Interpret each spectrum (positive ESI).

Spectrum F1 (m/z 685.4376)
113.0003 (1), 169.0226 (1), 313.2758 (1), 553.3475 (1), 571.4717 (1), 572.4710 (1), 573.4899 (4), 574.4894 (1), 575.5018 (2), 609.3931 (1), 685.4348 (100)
Ion formula C42H63NaO4P+; adduct and structure open. Another ion of the same compound would help confirm this. It comes off at 15.7 min.

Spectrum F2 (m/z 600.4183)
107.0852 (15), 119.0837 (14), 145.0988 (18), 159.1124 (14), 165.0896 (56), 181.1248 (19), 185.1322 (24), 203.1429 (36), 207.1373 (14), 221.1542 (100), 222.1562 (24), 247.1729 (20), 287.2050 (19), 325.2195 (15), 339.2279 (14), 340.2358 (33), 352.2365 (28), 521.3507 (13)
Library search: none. No confident formula. Low-mass fragments fit 107.0852 C8H11+. It comes off at 12.2 min.

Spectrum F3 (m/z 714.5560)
233.2257 (5, C17H29+), 245.2266 (6, C18H29+), 250.2545 (12, C17H32N+), 262.2527 (100, C18H32N+), 263.2559 (27), 264.2657 (3), 272.2578 (3), 280.2645 (13, C18H34NO+), 281.2601 (4), 435.2797 (2), 504.4753 (5), 516.4774 (15, C34H62NO2+), 517.4813 (6), 518.4882 (2), 534.4894 (10, C34H64NO3+), 535.4958 (3), 696.5438 (3)
Likely formula C40H75NO9 ([M+H]+, ion C40H76NO9+). It comes off at 14.1 min.

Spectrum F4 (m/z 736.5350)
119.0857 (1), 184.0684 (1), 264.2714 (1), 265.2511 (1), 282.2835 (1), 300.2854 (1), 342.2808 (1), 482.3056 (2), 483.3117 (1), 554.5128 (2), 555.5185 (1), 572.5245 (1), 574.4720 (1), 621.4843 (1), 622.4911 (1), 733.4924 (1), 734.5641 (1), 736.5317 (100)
Tentative composition C40H75NNaO9+. This scan alone may not settle the call. It comes off at 14.1 min.

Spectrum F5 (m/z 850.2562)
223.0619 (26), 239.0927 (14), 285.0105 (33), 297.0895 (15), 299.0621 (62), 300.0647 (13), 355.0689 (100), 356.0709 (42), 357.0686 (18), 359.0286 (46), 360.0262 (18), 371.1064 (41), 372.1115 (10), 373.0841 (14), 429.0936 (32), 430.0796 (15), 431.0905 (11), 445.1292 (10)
Reads as siloxane background ion. It comes off at 16.2 min.

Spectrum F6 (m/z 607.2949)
86.0991 (2), 204.0750 (2), 277.2226 (3), 379.2711 (2), 418.9303 (2), 447.2079 (4, C30H27N2O2+), 459.1810 (2, C29H23N4O2+), 459.2225 (2), 460.2385 (2, C31H30N3O+), 461.2297 (5, C27H31N3O4+•), 505.2399 (2), 547.2722 (38, C34H35N4O3+), 548.2729 (21), 549.2825 (2), 575.2581 (2), 579.2966 (3, C35H39N4O4+), 580.2870 (3), 607.2892 (100, C36H39N4O5+ (precursor))
Tentative composition C36H39N4O5+. This scan alone may not settle the call. It comes off at 13.1 min.

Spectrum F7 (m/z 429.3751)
135.0807 (6, C9H11O+), 137.0986 (7), 149.0968 (7, C10H13O+), 163.1127 (12, C11H15O+), 164.0825 (6), 165.0908 (100, C10H13O2+), 166.0937 (9), 177.0908 (17, C11H13O2+), 177.1306 (4), 179.1066 (4, C11H15O2+), 187.1108 (4), 191.1073 (18, C12H15O2+), 201.1273 (6, C14H17O+), 205.1212 (22), 215.1403 (5), 219.1391 (13, C14H19O2+), 233.1525 (10), 429.3726 (8, C29H49O2+ (precursor))
Likely formula C29H48O2 ([M+H]+, ion C29H49O2+). Likely class: Prenol lipids. It comes off at 16.5 min.
Possible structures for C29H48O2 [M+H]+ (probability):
  C=C(C)CCCC(C)CCCC(C)CCCC1(C)CCc2c(C)c(O)c(C)c(C)c2O1, p=30%
  C=C(C)C(CCC(C)CCCC(C)C)CCC1(C)CCc2c(C)c(O)c(C)c(C)c2O1, p=3%
  other, p=67%

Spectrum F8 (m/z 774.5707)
137.1348 (9), 175.1451 (9), 184.0433 (10), 184.0728 (18, C5H15NO4P+), 313.2732 (100, C19H37O3+), 314.2742 (18), 319.2632 (10, C21H35O2+), 335.2568 (14, C21H35O3+), 342.2865 (12), 364.3193 (67), 365.3261 (11), 454.2920 (9, C21H45NO7P+), 478.2822 (10), 496.3028 (20, C23H47NO8P+), 498.3032 (8), 771.5025 (32), 772.5090 (13), 772.5733 (10)
Tentative composition C42H81NO9P+. This scan alone may not settle the call. It comes off at 14.6 min.

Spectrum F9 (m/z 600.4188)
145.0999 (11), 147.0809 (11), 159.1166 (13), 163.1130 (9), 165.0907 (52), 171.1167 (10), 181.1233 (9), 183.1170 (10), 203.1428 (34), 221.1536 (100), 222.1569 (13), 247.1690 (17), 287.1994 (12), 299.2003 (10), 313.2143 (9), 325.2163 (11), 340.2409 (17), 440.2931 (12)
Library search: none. No confident formula. Low-mass fragments fit 171.1167 C13H15+, 159.1166 C12H15+. It comes off at 12.2 min.

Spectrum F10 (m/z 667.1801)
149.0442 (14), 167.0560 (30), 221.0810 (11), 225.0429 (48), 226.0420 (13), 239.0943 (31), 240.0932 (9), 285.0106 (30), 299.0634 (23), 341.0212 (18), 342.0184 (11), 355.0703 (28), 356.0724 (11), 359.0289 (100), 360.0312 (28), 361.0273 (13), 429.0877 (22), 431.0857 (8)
Reads as siloxane background ion. It comes off at 14.4 min.

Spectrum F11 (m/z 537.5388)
281.2951 (17, C18H37N2+), 282.2783 (100, C18H36NO+), 283.2848 (18), 284.2879 (3), 299.3037 (15), 300.3052 (3)
Tentatively N-[2-(hexadecanoylamino)ethyl]hexadecanamide, CCCCCCCCCCCCCCCC(=O)NCCNC(=O)CCCCCCCCCCCCCCC or a related isomer (C34H68N2O2, [M+H]+). This scan alone may not settle the call. It comes off at 15.2 min.
Possible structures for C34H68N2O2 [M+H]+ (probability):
  N-[2-(hexadecanoylamino)ethyl]hexadecanamide, CCCCCCCCCCCCCCCC(=O)NCCNC(=O)CCCCCCCCCCCCCCC, p=68%
  other, p=32%

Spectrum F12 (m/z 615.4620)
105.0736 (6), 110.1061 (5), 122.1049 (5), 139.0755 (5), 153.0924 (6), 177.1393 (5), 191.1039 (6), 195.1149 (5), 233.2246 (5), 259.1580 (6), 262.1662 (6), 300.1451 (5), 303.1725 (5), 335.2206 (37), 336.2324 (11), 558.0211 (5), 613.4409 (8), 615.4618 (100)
Tentative composition C36H64NaO6+. It comes off at 13.1 min.

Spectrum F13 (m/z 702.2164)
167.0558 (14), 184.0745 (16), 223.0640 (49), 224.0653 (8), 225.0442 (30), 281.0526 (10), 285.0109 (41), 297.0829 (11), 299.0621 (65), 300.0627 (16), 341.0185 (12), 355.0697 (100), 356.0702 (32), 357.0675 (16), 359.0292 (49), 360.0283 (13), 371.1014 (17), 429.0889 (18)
Reads as siloxane background ion. It comes off at 14.4 min.

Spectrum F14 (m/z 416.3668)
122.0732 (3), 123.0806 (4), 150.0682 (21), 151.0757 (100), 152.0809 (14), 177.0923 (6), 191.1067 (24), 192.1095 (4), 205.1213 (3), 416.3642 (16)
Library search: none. Candidate ion formulas, none certain: C24H51NO2P+, score 0.15. It comes off at 16.1 min.

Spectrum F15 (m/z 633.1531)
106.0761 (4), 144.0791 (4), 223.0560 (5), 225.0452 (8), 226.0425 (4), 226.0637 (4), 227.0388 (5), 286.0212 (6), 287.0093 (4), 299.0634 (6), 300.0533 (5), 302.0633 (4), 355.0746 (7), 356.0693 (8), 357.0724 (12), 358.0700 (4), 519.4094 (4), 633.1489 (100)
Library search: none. No confident formula. It comes off at 13.2 min.

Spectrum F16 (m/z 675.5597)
135.1193 (5), 149.1342 (7), 163.1508 (5), 175.1460 (5), 177.1645 (6, C13H21+), 207.1377 (7, C13H19O2+), 215.1790 (5, C16H23+), 221.1517 (8), 235.1694 (5, C15H23O2+), 243.2056 (7), 247.1676 (10), 261.1840 (5, C17H25O2+), 275.2027 (5), 283.2667 (6), 321.2519 (5), 339.2679 (12, C24H35O+), 357.2798 (100, C24H37O2+), 358.2816 (25)
Tentative composition C42H75O6+. This scan alone may not settle the call. It comes off at 14.9 min.

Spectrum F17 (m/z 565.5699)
105.0761 (4), 111.0783 (8), 149.0560 (6), 241.1852 (5), 281.2939 (9), 282.2804 (96, C18H36NO+), 283.2848 (13), 299.3038 (19), 300.3114 (5), 307.1533 (4), 309.3244 (15), 310.3108 (100, C20H40NO+), 311.3104 (25), 312.3153 (4), 319.1903 (5), 327.3417 (12), 328.3504 (7), 329.3006 (5)
[M+H]+ of C36H72N2O2; probably N-[2-(hexadecanoylamino)ethyl]octadecanamide, CCCCCCCCCCCCCCCCCC(=O)NCCNC(=O)CCCCCCCCCCCCCCC or a near isomer. Likely class: Fatty Acyls. This scan alone may not settle the call. It comes off at 14.9 min.
Possible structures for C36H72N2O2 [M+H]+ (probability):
  N-[2-(hexadecanoylamino)ethyl]octadecanamide, CCCCCCCCCCCCCCCCCC(=O)NCCNC(=O)CCCCCCCCCCCCCCC, p=74%
  other, p=26%

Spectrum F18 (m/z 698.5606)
95.0847 (5), 183.0392 (3), 250.2520 (14, C17H32N+), 256.2637 (4, C16H34NO+), 262.2521 (100, C18H32N+), 263.2546 (14), 280.2666 (9), 500.4847 (3), 518.4974 (12), 519.4980 (5), 571.4733 (4, C37H63O4+), 573.4884 (9, C37H65O4+), 574.4885 (4), 575.5002 (5), 680.5458 (4), 681.5536 (3), 695.5149 (8), 696.5334 (13)
Tentatively the lipid HexCer 34:2;O2 (C40H75NO8, [M+H]+). It comes off at 14.6 min.

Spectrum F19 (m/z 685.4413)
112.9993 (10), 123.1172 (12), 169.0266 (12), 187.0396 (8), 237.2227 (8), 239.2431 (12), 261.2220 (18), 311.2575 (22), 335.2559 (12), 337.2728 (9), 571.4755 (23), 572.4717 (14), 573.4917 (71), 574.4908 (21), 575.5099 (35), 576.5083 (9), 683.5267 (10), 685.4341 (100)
Tentative composition C42H63NaO4P+. Another ion of the same compound would help confirm this. It comes off at 15.6 min.

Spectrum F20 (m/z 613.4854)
95.0867 (14, C7H11+), 109.1012 (11, C8H13+), 121.1009 (12, C9H13+), 133.1012 (11, C10H13+), 135.1168 (12, C10H15+), 145.1016 (14, C11H13+), 161.1334 (18, C12H17+), 187.1449 (12), 215.1788 (11, C16H23+), 259.2066 (17, C18H27O+), 261.2234 (20), 273.2219 (10, C19H29O+), 335.2579 (42, C21H35O3+), 337.2730 (10, C21H37O3+), 521.4373 (13, C36H57O2+), 595.4739 (13, C39H63O4+), 596.4690 (12), 613.4815 (100, C39H65O5+ (precursor))
Likely formula C39H64O5 ([M+H]+, ion C39H65O5+). It comes off at 14.6 min.

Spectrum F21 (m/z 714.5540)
119.0881 (4), 147.1169 (8, C11H15+), 233.2309 (4), 250.2525 (11, C17H32N+), 262.2533 (100, C18H32N+), 263.2548 (25), 264.2600 (7), 272.2586 (5, C16H34NO2+), 280.2647 (18, C18H34NO+), 435.2711 (8), 504.4735 (5), 516.4807 (13, C34H62NO2+), 517.4819 (8, C31H65O5+), 518.4925 (5, C34H64NO2+), 534.4939 (9), 535.4858 (4, C38H63O+), 599.4931 (7), 696.5422 (4, C40H74NO8+)
Likely formula C40H75NO9 ([M+H]+, ion C40H76NO9+). It comes off at 14.1 min.

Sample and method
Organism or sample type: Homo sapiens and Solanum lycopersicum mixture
MS platform: maXis
Sample metadata: material: mixture of human serum (NIST SRM 1950), human fecal extracts and tomato seedling extract; serum percent: 20; extract: 70/30 methanol/water, SPE Oasis HLB
Dataset: Gradient benchmark dataset for ordination methods (q-TOF data only)
Keywords: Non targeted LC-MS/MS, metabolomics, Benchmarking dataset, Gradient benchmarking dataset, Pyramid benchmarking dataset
